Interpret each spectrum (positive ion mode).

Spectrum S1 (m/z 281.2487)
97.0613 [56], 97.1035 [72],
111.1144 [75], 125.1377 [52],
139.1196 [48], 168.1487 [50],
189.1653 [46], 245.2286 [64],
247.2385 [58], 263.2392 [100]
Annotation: Tentative composition C18H33O2+. Much of the strong signal is not assigned to this ion. Elutes at 450 s.

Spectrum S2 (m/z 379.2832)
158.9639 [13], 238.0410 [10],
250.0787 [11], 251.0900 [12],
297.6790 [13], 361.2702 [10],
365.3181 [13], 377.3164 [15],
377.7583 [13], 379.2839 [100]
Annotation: Tentative composition C21H40NaO4+. Another ion of the same compound would help confirm this. Elutes at 450 s.

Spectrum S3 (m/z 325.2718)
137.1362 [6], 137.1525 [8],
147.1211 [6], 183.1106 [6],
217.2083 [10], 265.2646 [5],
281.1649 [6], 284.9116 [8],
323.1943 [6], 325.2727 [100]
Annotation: Composition C18H38NaO3+; not identified further. Another ion of the same compound would help confirm this. Elutes at 454 s.

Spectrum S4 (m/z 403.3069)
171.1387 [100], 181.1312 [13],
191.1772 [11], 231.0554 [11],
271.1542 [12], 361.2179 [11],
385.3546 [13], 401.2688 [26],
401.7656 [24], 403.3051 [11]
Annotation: [M+H]+ of C22H42O6; a weak lead is Triethylene glycol bis(2-ethylhexanoate), CCCCC(CC)C(=O)OCCOCCOCCOC(=O)C(CC)CCCC or something close to it. Much of the strong signal is not assigned to this ion. Elutes at 456 s.

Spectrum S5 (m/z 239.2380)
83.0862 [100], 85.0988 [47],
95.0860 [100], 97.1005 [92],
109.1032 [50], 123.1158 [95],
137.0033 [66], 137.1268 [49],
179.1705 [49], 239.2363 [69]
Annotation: Tentative composition C16H31O+. Estimated probability 0.90. Elutes at 470 s.
Fragment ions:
239.2363 precursor
123.1158 C9H15+
97.1005 C7H13+
95.0860 C7H11+
83.0862 C6H11+

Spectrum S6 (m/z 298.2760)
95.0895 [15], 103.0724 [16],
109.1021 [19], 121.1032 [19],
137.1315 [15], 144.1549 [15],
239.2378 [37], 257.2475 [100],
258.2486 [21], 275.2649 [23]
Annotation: Tentative composition C18H36NO2+. Much of the strong signal is not assigned to this ion. Elutes at 471 s.

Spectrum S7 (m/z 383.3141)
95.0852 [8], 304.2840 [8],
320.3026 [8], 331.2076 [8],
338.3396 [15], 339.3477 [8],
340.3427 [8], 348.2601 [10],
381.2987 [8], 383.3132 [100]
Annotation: Tentative composition C21H44NaO4+. Another ion of the same compound would help confirm this. Elutes at 471 s.

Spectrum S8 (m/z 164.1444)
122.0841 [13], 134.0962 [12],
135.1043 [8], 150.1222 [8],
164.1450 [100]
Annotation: Tentative composition C11H18N+. Elutes at 477 s.

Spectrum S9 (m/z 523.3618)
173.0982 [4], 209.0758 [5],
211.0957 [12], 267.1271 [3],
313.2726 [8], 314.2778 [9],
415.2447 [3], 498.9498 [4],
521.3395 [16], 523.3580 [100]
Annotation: Tentative composition C28H52NaO7+. Another ion of the same compound would help confirm this. Elutes at 478 s.

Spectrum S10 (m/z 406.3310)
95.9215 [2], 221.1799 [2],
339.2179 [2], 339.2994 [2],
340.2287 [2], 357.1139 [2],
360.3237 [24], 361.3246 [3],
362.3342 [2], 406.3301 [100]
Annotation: Tentative composition C23H45NNaO3+. Another ion of the same compound would help confirm this. Estimated probability 0.70. Elutes at 478 s.
Fragment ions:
406.3301 precursor
360.3237 C22H43NNaO+

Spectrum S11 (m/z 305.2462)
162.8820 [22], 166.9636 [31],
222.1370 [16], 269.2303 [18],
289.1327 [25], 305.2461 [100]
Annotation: Composition C18H34NaO2+; not identified further. Another ion of the same compound would help confirm this. Elutes at 478 s.

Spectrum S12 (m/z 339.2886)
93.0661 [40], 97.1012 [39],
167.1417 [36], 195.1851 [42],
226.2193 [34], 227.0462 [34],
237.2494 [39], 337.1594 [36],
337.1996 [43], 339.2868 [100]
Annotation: Tentative composition C19H40NaO3+. Another ion of the same compound would help confirm this. Much of the strong signal is not assigned to this ion. Elutes at 480 s.

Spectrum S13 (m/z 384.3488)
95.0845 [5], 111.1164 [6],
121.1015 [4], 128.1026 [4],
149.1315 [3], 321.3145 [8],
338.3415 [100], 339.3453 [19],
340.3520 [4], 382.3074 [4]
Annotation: Tentative composition C23H46NO3+. Estimated probability 0.81. Elutes at 481 s.
Fragment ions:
338.3415 C22H44NO+
321.3145 C22H41O+
111.1164 C8H15+
95.0845 C7H11+

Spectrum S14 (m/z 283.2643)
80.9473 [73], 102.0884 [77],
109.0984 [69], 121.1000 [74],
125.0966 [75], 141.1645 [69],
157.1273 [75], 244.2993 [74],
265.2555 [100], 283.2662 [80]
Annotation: Tentative composition C18H35O2+. Much of the strong signal is not assigned to this ion. Elutes at 481 s.

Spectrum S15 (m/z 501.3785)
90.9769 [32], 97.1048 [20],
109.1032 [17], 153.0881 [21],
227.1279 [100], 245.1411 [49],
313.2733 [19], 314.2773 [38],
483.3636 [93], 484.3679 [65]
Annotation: Composition C28H53O7+; not identified further. This scan alone may not settle the call. Much of the strong signal is not assigned to this ion. Elutes at 482 s.

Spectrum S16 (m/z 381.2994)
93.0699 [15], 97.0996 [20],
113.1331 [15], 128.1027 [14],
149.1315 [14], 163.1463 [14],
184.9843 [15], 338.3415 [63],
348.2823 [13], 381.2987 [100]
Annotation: Tentative composition C21H42NaO4+. Another ion of the same compound would help confirm this. Elutes at 484 s.

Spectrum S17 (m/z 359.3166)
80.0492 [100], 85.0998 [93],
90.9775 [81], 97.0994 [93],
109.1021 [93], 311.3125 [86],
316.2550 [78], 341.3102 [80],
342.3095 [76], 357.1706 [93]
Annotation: Tentative composition C21H43O4+. This scan alone may not settle the call. Elutes at 485 s.

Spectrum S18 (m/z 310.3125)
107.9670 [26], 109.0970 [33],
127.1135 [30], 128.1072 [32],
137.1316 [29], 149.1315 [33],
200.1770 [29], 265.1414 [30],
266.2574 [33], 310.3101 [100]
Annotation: Tentative composition C20H40NO+. Estimated probability 0.54. Elutes at 488 s.
Fragment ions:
310.3101 precursor
149.1315 C11H17+
137.1316 C10H17+
128.1072 C7H14NO+

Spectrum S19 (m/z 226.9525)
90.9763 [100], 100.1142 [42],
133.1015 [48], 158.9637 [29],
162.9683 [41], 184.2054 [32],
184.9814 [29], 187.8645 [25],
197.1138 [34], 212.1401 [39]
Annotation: Reads as inorganic or metal-containing ion. This scan alone may not settle the call. Estimated probability 0.73. Elutes at 489 s.

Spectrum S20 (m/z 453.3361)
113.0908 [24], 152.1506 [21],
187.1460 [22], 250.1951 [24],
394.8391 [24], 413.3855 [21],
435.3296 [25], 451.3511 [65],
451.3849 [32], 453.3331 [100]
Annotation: Tentative composition C30H45O3+. Much of the strong signal is not assigned to this ion. Elutes at 495 s.

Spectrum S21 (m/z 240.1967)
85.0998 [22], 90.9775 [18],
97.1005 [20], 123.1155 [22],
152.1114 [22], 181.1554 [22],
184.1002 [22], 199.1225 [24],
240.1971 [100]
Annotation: Tentative composition C14H26NO2+. This scan alone may not settle the call. Elutes at 503 s.

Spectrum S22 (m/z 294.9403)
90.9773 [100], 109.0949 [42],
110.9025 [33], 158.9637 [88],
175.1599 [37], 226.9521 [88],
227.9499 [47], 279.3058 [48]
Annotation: Reads as inorganic or metal-containing ion. Estimated probability 0.80. Elutes at 503 s.

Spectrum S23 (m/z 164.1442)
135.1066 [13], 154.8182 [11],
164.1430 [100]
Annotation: Tentative composition C11H18N+. This scan alone may not settle the call. Elutes at 511 s.

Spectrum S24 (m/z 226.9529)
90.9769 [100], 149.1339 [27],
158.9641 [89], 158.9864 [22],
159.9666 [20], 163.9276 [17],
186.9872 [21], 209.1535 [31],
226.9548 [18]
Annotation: Probably not a sample metabolite as such: salt cluster ion, C3HO4F3Na3+. This scan alone may not settle the call. Estimated probability 0.85. Elutes at 513 s.

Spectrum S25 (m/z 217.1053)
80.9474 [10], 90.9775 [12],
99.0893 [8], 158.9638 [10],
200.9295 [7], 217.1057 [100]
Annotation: Reads as inorganic or metal-containing ion. This scan alone may not settle the call. Estimated probability 0.71. Elutes at 520 s.

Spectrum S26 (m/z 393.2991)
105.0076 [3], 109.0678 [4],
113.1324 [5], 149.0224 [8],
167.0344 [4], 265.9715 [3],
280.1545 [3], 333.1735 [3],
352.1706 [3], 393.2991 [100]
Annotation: Tentative composition C22H42NaO4+. This scan alone may not settle the call. Elutes at 520 s.

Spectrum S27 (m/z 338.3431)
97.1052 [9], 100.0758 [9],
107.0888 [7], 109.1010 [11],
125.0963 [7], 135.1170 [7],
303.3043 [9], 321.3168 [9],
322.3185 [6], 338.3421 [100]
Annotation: Tentatively the lipid FA 22:1 amide (C22H43NO, [M+H]+). Estimated probability 0.64. Elutes at 526 s.
Fragment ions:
338.3421 precursor
321.3168 C22H41O+
303.3043 C22H39+
135.1170 C10H15+
125.0963 C8H13O+
109.1010 C8H13+
100.0758 C5H10NO+

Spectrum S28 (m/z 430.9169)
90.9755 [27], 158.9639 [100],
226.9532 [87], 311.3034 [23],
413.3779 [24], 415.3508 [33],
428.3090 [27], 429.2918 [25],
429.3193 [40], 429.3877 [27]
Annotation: Reads as inorganic or metal-containing ion. This scan alone may not settle the call. Estimated probability 0.66. Elutes at 527 s.

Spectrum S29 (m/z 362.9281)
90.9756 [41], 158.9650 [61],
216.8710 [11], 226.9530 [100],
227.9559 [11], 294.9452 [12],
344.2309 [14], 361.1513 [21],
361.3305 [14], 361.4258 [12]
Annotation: Reads as inorganic or metal-containing ion. Estimated probability 0.80. Elutes at 539 s.

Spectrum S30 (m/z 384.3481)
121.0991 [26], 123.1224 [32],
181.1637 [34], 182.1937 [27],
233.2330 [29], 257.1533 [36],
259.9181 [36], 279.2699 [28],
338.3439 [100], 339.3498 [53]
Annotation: Tentative composition C23H46NO3+. Elutes at 546 s.

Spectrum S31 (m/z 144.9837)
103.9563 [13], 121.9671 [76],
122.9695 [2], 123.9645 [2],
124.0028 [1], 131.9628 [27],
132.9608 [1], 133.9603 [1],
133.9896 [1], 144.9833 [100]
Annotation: Tentative composition C5H2N2NaS+. This scan alone may not settle the call. Much of the strong signal is not assigned to this ion. Elutes at 549 s.

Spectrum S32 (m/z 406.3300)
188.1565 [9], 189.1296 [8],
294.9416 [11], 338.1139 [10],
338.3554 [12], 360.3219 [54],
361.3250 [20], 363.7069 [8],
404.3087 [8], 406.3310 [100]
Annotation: Tentative composition C23H45NNaO3+. Another ion of the same compound would help confirm this. Elutes at 552 s.

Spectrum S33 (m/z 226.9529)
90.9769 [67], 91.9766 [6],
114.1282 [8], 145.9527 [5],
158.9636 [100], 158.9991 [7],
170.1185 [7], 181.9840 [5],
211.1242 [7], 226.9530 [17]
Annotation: Reads as inorganic or metal-containing ion. Estimated probability 0.80. Elutes at 557 s.

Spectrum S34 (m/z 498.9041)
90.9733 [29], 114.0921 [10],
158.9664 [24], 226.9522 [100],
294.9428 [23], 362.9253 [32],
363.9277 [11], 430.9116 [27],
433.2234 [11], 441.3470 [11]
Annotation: Reads as inorganic or metal-containing ion. This scan alone may not settle the call. Estimated probability 0.77. Elutes at 563 s.

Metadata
Source: Homo sapiens
Instrument: maXis
Time: 4 months after first collection (Time2)
Material: phone surface swab
Extract: ethanol-water (1:1)
Method: maXis Impact, ESI positive
Title: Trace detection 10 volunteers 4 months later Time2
